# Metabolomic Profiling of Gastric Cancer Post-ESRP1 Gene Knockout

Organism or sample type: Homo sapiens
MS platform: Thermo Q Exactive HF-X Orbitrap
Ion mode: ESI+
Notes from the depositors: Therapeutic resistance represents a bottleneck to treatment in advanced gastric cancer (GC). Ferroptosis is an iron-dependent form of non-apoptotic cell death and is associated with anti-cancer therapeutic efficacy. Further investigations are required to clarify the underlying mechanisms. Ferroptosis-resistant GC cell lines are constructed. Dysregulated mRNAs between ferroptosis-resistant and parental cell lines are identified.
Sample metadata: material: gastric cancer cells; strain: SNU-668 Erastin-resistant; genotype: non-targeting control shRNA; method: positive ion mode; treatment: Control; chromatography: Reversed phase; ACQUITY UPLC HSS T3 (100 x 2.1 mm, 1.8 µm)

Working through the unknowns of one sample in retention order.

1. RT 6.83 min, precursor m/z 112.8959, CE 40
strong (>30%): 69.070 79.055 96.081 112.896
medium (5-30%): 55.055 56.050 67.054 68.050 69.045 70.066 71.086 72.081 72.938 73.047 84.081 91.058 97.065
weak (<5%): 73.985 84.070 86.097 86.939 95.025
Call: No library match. Formula: undetermined.

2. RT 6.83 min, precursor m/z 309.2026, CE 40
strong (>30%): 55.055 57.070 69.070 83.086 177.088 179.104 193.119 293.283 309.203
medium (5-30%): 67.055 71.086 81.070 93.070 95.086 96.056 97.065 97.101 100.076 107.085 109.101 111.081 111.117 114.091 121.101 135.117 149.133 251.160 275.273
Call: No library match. Tentative formulas, best first: C14H25N6O2+ (score 0.40, explains 89%). Fragments with one fitting formula: 114.091 C6H12NO+, 111.117 C8H15+, 111.081 C7H11O+, 109.101 C8H13+, 107.085 C8H11+, 100.076 C5H10NO+, 97.101 C7H13+, 97.065 C6H9O+, 96.056 C4H6N3+, 95.086 C7H11+, 93.070 C7H9+, 83.086 C6H11+, 81.070 C6H9+, 71.086 C5H11+, 69.070 C5H9+, 67.055 C5H7+, 57.070 C4H9+, 55.055 C4H7+.

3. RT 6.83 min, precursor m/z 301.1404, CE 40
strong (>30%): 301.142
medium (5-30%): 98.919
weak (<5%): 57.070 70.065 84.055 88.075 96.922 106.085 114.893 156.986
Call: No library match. Formula: undetermined. Fragments with one fitting formula: 84.055 C3H6N3+, 70.065 C4H8N+, 57.070 C4H9+.

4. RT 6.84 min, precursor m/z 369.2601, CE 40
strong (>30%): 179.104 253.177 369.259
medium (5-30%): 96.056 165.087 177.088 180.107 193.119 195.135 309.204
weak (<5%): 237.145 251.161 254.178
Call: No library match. Tentative formulas, best first: C17H33N6O3+ (score 0.19, explains 73%). Fragments with one fitting formula: 96.056 C4H6N3+.

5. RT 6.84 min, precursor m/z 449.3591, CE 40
strong (>30%): 449.359 [C26H50NaO4+ precursor]
weak (<5%): 50.037 337.234 [C18H34NaO4+ (C8H16 lost)]
Call: Likely formula C26H50O4 ([M+Na]+, ion C26H50NaO4+).
Structure candidates for C26H50O4 [M+Na]+, most likely first: bis (2ethylhexyl) sebacate, CCCCC(CC)COC(=O)CCCCCCCCC(=O)OCC(CC)CCCC (0.16); Dioctyl sebacate, CCCCCCCCOC(=O)CCCCCCCCC(=O)OCCCCCCCC (0.12); bis(6-methylheptyl) decanedioate, CC(C)CCCCCOC(=O)CCCCCCCCC(=O)OCCCCCC(C)C (0.07); none of these (0.65)

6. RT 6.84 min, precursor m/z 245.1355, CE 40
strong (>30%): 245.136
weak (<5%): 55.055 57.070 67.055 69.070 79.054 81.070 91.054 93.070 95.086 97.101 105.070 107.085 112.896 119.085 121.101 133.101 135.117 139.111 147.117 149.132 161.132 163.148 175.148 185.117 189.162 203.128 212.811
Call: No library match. Tentative formulas, best first: C10H22NaO5+ (score 0.23, explains 80%). Fragments with one fitting formula: 147.117 C11H15+, 133.101 C10H13+, 121.101 C9H13+, 119.085 C9H11+, 107.085 C8H11+, 105.070 C8H9+, 95.086 C7H11+, 93.070 C7H9+, 91.054 C7H7+, 81.070 C6H9+, 79.054 C6H7+, 69.070 C5H9+, 67.055 C5H7+, 57.070 C4H9+, 55.055 C4H7+.

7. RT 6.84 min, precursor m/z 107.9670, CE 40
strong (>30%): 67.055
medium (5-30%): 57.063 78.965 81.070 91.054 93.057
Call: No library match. Formula: undetermined.

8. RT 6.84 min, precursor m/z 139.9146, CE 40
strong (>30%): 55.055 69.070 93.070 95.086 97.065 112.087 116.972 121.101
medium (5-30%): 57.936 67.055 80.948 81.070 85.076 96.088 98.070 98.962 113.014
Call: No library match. Formula: undetermined.

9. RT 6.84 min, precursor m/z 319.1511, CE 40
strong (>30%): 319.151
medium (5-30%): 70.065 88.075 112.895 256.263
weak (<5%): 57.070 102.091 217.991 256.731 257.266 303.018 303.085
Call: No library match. Formula: undetermined. Fragments with one fitting formula: 102.091 C5H12NO+, 88.075 C4H10NO+, 70.065 C4H8N+, 57.070 C4H9+.

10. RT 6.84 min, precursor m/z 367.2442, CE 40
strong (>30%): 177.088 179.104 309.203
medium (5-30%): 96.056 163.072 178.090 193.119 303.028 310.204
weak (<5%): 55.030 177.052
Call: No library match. Tentative formulas, best first: C17H31N6O3+ (score 0.34, explains 62%). Fragments with one fitting formula: 96.056 C4H6N3+.

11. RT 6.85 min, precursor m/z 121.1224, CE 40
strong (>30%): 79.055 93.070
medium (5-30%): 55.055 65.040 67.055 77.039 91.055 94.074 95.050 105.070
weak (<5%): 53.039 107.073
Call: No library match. Formula: undetermined.

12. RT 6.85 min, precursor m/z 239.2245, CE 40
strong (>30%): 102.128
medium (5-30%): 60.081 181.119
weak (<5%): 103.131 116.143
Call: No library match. Formula: undetermined. Fragments with one fitting formula: 102.128 C6H16N+, 60.081 C3H10N+.

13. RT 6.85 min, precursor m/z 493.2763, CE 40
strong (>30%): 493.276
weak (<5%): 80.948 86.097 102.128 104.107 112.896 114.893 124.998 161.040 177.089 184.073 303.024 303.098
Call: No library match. Formula: undetermined. Fragments with one fitting formula: 104.107 C5H14NO+, 86.097 C5H12N+.

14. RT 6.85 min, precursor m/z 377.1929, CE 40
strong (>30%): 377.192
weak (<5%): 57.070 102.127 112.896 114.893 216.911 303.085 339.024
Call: Ion formula C16H34KO7+; adduct and structure open. This ion alone may not settle the call.

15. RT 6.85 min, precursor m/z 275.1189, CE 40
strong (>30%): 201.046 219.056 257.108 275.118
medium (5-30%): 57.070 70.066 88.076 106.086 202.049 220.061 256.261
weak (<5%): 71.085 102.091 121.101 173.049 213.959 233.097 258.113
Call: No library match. Formula: undetermined. Precursor loses H2O to 257.108, C4H8 to 219.056. Fragments with one fitting formula: 106.086 C4H12NO2+, 102.091 C5H12NO+, 88.076 C4H10NO+, 70.066 C4H8N+, 57.070 C4H9+.

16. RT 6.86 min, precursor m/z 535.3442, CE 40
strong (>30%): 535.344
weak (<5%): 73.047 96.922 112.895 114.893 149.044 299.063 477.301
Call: Likely siloxane background ion. This scan alone may not settle the call.

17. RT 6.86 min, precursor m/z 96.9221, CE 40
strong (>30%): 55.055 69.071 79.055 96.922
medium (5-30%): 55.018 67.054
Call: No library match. Formula: undetermined.

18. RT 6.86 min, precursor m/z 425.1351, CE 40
strong (>30%): 85.029 [C4H5O2+]
medium (5-30%): 57.070 [C4H9+] 80.948 95.085 [C7H11+] 96.922 112.896 114.894 216.901 262.734 303.035 365.193
Call: Likely formula C22H26O6 ([M+K]+, ion C22H26KO6+). This ion alone may not settle the call.

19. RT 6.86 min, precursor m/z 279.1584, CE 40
strong (>30%): 55.055 [C4H7+] 67.055 [C5H7+] 69.070 [C5H9+] 81.070 [C6H9+ (C10H14O4 lost)] 83.086 [C6H11+ (C10H12O4 lost)] 95.086 [C7H11+ (C9H12O4 lost)] 97.101 [C7H13+ (C9H10O4 lost)] 109.101 [C8H13+ (C8H10O4 lost)] 149.023 [C8H5O3+ (C8H18O lost)] 245.226 263.236
medium (5-30%): 57.070 [C4H9+] 79.055 [C6H7+] 93.070 [C7H9+ (C9H14O4 lost)] 100.076 107.086 [C8H11+ (C8H12O4 lost)] 114.091 119.085 [C9H11+ (C7H12O4 lost)] 121.101 [C9H13+ (C7H10O4 lost)] 123.117 [C9H15+ (C7H8O4 lost)] 133.101 [C10H13+ (C6H10O4 lost)] 135.116 [C10H15+ (C6H8O4 lost)] 142.123 147.116 [C11H15+ (C5H8O4 lost)] 149.132 [C11H17+ (C5H6O4 lost)] 151.149 [C11H19+ (C5H4O4 lost)] 161.133 [C12H17+ (C4H6O4 lost)] 165.164 [C12H21+ (C4H2O4 lost)]
Call: Likely formula C16H22O4 ([M+H]+, ion C16H23O4+).
Structure candidates for C16H22O4 [M+H]+, most likely first: Dibutyl phthalate, CCCCOC(=O)c1ccccc1C(=O)OCCCC (0.30); Diisobutyl phthalate, CC(C)COC(=O)c1ccccc1C(=O)OCC(C)C (0.11); none of these (0.59)
